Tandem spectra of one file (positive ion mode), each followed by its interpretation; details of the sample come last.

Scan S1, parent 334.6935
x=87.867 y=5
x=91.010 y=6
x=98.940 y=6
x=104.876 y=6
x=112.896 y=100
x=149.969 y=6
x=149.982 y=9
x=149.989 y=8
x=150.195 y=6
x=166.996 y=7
Reads as inorganic or metal-containing ion. RT 4.4 min. CE 35.

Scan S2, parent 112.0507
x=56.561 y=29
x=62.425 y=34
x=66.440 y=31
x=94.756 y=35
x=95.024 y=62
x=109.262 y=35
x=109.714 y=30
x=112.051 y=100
The ion is C4H6N3O+. A better scan would help confirm this. Some main peaks are unassigned, so the spectrum may be mixed. RT 4.4 min. CE 35.

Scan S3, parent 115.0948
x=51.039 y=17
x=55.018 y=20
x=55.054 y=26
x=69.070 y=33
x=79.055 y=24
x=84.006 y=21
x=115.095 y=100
The ion is C6H12NO+. What was isolated is the M+1 isotope of that ion. The spectrum may be mixed. RT 4.4 min. CE 35.

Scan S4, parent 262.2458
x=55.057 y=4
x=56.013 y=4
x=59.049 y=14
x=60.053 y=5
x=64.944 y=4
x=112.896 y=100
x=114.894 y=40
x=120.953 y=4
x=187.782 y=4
The ion is C15H33O3+. What was isolated is the M+1 isotope of that ion. The spectrum may be mixed. RT 4.4 min. CE 35.

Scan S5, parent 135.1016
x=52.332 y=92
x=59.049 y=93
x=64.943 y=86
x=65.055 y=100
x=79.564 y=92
Likely formula C6H14O3 ([M+H]+, ion C6H15O3+). Some main peaks are unassigned, so the spectrum may be mixed. RT 4.4 min. CE 35.

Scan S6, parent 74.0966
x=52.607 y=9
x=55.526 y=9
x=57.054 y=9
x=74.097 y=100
Ion formula probably C4H12N+. A better scan would help confirm this. RT 4.4 min. CE 35.

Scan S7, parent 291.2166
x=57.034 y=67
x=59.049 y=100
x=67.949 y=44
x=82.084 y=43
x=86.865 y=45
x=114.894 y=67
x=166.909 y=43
Ion formula probably C15H31O5+. Some main peaks are unassigned, so the spectrum may be mixed. RT 4.4 min. CE 35.

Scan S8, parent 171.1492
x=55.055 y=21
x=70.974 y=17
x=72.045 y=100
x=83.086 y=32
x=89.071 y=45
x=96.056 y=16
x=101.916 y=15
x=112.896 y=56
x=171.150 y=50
[M+H]+ of C9H18N2O; best candidate, uncertain: 3-Cyclohexyl-1,1-dimethylurea, CN(C)C(=O)NC1CCCCC1. RT 4.4 min. CE 35.
Chance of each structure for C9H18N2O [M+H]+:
- 3-Cyclohexyl-1,1-dimethylurea, CN(C)C(=O)NC1CCCCC1: 59%
- N,N,4,4,6-pentamethyl-5,6-dihydro-1,3-oxazin-2-amine, CC1CC(C)(C)N=C(N(C)C)O1: 5%
- not listed: 36%
Peak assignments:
- m/z 171.150 C9H19N2O+ precursor
- m/z 89.071 C3H9N2O+
- m/z 83.086 C6H11+
- m/z 72.045 C3H6NO+
- m/z 55.055 C4H7+

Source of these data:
Source: Vibrio cholerae
MS platform: Thermo Fusion Orbitrap
Material: bacterial cells
Strain: N16961 background
Method: hilic pos
Run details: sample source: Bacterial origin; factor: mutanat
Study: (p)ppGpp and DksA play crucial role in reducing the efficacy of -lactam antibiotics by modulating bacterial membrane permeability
